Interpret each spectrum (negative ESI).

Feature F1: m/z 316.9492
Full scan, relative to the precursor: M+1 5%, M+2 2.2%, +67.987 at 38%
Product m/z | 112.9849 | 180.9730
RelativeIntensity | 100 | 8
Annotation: Reads as salt cluster ion (C5HO6F6Na2-). Confidence 0.95. Retention time: 1130 s. Energy setting: 25.

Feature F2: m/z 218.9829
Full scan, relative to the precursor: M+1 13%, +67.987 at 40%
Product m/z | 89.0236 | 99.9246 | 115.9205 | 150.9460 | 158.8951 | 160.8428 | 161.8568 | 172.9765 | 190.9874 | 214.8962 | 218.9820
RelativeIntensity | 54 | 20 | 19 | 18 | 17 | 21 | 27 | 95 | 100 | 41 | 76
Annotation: Reads as inorganic or metal-containing ion. Confidence 0.80. Retention time: 1132 s. Energy setting: 25.

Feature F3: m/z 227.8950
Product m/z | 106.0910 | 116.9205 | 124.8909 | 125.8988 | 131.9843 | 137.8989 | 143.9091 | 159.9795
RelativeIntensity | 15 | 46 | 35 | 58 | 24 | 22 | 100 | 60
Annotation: Reads as inorganic or metal-containing ion. Confidence 0.80. Retention time: 1129 s. Energy setting: 25.

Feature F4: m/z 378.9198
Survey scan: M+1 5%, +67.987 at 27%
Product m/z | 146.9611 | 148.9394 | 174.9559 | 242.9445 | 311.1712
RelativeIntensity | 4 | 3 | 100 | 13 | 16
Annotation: Reads as inorganic or metal-containing ion. Confidence 0.80. Retention time: 1132 s. Energy setting: 25.

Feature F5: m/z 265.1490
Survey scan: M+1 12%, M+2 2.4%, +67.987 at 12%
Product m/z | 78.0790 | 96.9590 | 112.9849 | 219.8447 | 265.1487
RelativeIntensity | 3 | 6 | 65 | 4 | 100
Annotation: Best ion formula, uncertain: C12H25O4S-. Retention time: 1131 s. Energy setting: 25.

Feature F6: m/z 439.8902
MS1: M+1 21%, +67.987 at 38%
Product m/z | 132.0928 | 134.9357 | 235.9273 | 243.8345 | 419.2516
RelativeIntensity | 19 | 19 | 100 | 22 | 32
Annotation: Reads as inorganic or metal-containing ion. Confidence 0.65. Retention time: 1130 s. Energy setting: 25.

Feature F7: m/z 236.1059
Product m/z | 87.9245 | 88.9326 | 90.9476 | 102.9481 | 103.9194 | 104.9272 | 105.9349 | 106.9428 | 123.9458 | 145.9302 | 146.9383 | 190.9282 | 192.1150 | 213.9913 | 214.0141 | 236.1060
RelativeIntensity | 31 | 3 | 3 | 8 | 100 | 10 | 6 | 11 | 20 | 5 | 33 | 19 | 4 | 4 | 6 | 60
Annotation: Reads as inorganic or metal-containing ion. Confidence 0.80. The spectrum may be mixed. Retention time: 1133 s. Energy setting: 25.

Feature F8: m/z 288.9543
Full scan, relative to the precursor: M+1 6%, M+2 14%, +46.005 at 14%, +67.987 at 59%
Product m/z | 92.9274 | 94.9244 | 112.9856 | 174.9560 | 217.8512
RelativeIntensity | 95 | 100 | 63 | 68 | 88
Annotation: Reads as inorganic or metal-containing ion. Confidence 0.80. Retention time: 1129 s. Energy setting: 25.

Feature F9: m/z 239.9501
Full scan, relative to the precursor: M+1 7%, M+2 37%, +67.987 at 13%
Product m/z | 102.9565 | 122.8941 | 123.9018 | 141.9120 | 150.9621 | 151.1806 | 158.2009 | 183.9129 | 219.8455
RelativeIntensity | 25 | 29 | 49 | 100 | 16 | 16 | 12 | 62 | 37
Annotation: Reads as inorganic or metal-containing ion. Confidence 0.80. Retention time: 1129 s. Energy setting: 25.

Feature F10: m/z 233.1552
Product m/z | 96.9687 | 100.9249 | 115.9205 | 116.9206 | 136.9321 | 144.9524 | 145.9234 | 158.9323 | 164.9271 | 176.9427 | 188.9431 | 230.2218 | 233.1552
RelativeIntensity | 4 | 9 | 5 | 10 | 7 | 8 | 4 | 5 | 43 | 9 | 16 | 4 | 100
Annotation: Reads as inorganic or metal-containing ion. Confidence 0.80. The spectrum may be mixed. Retention time: 1133 s. Energy setting: 25.

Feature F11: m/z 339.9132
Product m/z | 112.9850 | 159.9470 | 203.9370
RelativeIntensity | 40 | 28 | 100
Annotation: Reads as inorganic or metal-containing ion. Confidence 0.80. The spectrum may be mixed. Retention time: 1131 s. Energy setting: 25.

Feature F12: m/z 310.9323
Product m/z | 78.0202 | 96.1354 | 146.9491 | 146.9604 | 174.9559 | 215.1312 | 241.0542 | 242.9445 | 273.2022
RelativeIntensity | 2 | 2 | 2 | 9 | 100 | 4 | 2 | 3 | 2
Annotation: Reads as inorganic or metal-containing ion. Confidence 0.80. The spectrum may be mixed. Retention time: 1131 s. Energy setting: 25.

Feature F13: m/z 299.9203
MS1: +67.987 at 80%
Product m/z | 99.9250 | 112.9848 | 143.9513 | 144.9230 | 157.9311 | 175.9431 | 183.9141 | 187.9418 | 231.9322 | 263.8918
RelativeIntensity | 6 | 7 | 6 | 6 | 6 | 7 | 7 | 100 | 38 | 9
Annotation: Reads as inorganic or metal-containing ion. Confidence 0.80. Retention time: 1130 s. Energy setting: 25.

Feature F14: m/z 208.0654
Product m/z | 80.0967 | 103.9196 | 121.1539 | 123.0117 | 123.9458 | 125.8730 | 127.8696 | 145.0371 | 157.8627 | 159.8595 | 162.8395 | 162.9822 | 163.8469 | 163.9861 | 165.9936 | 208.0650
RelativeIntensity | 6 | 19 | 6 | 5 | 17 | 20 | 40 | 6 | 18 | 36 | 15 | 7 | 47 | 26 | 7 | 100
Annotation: Reads as inorganic or metal-containing ion. Confidence 0.80. The spectrum may be mixed. Retention time: 1131 s. Energy setting: 25.

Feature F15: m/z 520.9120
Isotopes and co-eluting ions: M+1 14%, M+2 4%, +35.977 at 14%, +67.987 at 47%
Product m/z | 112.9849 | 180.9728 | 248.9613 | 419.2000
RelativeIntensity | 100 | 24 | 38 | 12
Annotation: Reads as inorganic or metal-containing ion. Confidence 0.80. Retention time: 1133 s. Energy setting: 25.

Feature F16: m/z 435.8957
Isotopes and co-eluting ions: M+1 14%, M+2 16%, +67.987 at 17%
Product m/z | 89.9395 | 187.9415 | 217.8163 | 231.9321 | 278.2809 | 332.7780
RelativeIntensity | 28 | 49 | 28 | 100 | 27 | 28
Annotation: Reads as inorganic or metal-containing ion. Confidence 0.80. Retention time: 1130 s. Energy setting: 25.

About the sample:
Organism or sample type: Homo sapiens
Acquired on: ABI Sciex 6600 TripleTOF
Strain: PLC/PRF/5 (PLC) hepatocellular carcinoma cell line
Genotype: circLARP2 knockout
Material: Cultured cells
Run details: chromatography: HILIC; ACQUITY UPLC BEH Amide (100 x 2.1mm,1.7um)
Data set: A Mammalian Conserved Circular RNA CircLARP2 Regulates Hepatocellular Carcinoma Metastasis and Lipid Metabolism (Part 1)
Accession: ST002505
